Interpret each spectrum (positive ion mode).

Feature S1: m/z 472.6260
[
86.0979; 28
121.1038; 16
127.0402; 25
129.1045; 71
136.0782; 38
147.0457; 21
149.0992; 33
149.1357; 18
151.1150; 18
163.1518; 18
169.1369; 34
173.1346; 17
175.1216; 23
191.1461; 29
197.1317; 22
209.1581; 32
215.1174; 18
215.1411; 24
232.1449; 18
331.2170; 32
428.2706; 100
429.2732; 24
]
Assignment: By mass alone: 86.0979 C5H12N+. Commonly read as 86.0979 (leucine or isoleucine immonium), though other structures fit. No confident formula. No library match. Eluted at 3.8 min.

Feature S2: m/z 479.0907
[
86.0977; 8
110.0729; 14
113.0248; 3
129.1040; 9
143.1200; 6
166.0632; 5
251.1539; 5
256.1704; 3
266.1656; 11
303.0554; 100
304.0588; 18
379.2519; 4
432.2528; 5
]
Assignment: Mass differences fit C6H8O6 to 303.0554. By mass alone: 86.0977 C5H12N+. No confident formula. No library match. Eluted at 3.8 min.

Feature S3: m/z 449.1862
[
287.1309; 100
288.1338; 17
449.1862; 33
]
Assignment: Mass differences fit C6H10O5 to 287.1309. Tentative formulas, best first: C21H29N4O5S+, score 0.09. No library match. Eluted at 3.8 min.

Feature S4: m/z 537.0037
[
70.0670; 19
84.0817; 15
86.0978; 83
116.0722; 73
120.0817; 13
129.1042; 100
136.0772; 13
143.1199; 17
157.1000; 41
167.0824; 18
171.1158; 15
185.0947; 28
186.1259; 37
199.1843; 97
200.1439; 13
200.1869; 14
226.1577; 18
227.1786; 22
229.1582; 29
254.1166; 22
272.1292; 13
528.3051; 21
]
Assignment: By mass alone: 116.0722 C5H10NO2+, 86.0978 C5H12N+, 84.0817 C5H10N+. Commonly read as 86.0978 (leucine or isoleucine immonium), 84.0817 (lysine or pipecolate immonium), though other structures fit. No confident formula. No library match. Eluted at 3.8 min.

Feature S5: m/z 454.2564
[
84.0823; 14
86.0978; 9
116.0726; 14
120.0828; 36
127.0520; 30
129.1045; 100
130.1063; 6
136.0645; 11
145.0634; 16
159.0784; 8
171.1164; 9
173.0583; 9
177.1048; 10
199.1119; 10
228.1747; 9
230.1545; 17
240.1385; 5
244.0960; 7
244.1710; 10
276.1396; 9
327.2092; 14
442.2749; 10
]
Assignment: By mass alone: 86.0978 C5H12N+, 84.0823 C5H10N+. No confident formula. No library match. Eluted at 3.9 min.

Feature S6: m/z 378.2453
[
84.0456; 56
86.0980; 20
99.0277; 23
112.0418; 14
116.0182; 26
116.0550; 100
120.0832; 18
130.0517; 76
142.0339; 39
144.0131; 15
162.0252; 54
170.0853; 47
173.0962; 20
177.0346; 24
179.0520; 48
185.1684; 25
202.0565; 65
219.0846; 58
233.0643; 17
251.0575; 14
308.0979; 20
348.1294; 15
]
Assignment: By mass alone: 86.0980 C5H12N+, 84.0456 C4H6NO+. Commonly read as 86.0980 (leucine or isoleucine immonium), 84.0456 (glutamate or glutamine fragment), though other structures fit. No confident formula. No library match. Eluted at 3.9 min.

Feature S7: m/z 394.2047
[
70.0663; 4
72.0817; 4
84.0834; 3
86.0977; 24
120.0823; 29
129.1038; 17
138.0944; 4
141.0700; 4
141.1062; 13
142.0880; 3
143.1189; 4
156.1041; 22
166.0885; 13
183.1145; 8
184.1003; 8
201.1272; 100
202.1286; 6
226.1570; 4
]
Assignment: By mass alone: 129.1038 C6H13N2O+, 86.0977 C5H12N+. Commonly read as 86.0977 (leucine or isoleucine immonium), though other structures fit. No confident formula. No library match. Eluted at 3.9 min.

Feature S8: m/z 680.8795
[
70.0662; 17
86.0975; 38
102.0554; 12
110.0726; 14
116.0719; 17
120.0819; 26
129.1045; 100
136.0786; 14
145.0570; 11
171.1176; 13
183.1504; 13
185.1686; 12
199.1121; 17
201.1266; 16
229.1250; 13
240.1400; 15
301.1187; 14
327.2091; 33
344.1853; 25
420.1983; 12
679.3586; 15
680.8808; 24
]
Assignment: By mass alone: 116.0719 C5H10NO2+, 102.0554 C4H8NO2+, 86.0975 C5H12N+, 70.0662 C4H8N+. Commonly read as 86.0975 (leucine or isoleucine immonium), 70.0662 (proline immonium), though other structures fit. No confident formula. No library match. Eluted at 3.9 min.

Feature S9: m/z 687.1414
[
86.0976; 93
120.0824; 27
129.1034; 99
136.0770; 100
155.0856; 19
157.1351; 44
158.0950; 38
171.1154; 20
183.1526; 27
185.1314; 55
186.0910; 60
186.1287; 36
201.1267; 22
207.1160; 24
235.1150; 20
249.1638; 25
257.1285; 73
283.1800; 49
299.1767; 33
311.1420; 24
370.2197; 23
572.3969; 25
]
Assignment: By mass alone: 157.1351 C8H17N2O+, 86.0976 C5H12N+. Commonly read as 86.0976 (leucine or isoleucine immonium), though other structures fit. No confident formula. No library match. Eluted at 3.9 min.

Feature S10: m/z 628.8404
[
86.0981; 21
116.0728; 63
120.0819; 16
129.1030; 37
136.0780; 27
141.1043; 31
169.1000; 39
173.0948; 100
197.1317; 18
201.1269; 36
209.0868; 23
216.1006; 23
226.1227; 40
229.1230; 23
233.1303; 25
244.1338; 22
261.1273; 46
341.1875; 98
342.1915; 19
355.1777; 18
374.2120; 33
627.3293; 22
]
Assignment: By mass alone: 86.0981 C5H12N+. Commonly read as 86.0981 (leucine or isoleucine immonium), though other structures fit. No confident formula. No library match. Eluted at 4.0 min.

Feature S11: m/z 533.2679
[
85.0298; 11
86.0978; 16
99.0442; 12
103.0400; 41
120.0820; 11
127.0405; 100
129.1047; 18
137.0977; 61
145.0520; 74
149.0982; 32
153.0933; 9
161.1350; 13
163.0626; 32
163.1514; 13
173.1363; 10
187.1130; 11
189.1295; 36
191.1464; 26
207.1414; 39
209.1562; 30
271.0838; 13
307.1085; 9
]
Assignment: By mass alone: 137.0977 C9H13O+, 86.0978 C5H12N+, 85.0298 C4H5O2+. No confident formula. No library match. Eluted at 4.0 min.

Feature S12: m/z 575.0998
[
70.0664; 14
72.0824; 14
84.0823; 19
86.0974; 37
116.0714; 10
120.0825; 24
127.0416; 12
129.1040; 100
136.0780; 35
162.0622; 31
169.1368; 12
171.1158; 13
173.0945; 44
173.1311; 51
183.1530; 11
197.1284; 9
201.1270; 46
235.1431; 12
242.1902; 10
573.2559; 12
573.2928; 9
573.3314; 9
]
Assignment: By mass alone: 116.0714 C5H10NO2+, 86.0974 C5H12N+, 84.0823 C5H10N+, 72.0824 C4H10N+, 70.0664 C4H8N+. Commonly read as 86.0974 (leucine or isoleucine immonium), 84.0823 (lysine or pipecolate immonium), though other structures fit. No confident formula. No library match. Eluted at 4.0 min.

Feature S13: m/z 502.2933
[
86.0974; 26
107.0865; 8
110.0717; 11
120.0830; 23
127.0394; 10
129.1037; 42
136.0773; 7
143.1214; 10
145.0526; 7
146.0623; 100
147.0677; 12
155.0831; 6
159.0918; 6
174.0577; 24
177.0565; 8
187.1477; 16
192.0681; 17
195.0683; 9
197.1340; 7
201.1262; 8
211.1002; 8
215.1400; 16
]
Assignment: By mass alone: 129.1037 C6H13N2O+, 107.0865 C8H11+, 86.0974 C5H12N+. Commonly read as 86.0974 (leucine or isoleucine immonium), though other structures fit. No confident formula. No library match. Eluted at 4.0 min.

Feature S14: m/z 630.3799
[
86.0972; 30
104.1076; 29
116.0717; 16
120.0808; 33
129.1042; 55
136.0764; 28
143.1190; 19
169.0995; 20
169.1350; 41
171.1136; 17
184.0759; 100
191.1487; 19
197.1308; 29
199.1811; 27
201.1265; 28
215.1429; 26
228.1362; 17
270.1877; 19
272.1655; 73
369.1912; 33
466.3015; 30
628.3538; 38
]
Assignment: By mass alone: 169.1350 C9H17N2O+, 116.0717 C5H10NO2+, 104.1076 C5H14NO+, 86.0972 C5H12N+. Commonly read as 104.1076 (choline), though other structures fit. No confident formula. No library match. Eluted at 4.0 min.

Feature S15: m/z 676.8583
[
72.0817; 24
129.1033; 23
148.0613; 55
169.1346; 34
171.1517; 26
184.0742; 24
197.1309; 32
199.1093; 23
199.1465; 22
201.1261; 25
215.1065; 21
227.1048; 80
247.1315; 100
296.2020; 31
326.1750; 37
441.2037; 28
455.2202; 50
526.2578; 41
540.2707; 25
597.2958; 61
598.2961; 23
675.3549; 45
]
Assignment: By mass alone: 72.0817 C4H10N+. No confident formula. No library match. Eluted at 4.1 min.

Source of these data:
Source given for the study: food metagenome
Mass spectrometer: maXis
Sample metadata: material: food; extract: ethanol-water; method: C18 reverse phase, positive ESI, maXis Impact HD
Data set: GFOP - Food - Plate1-26;28
Repository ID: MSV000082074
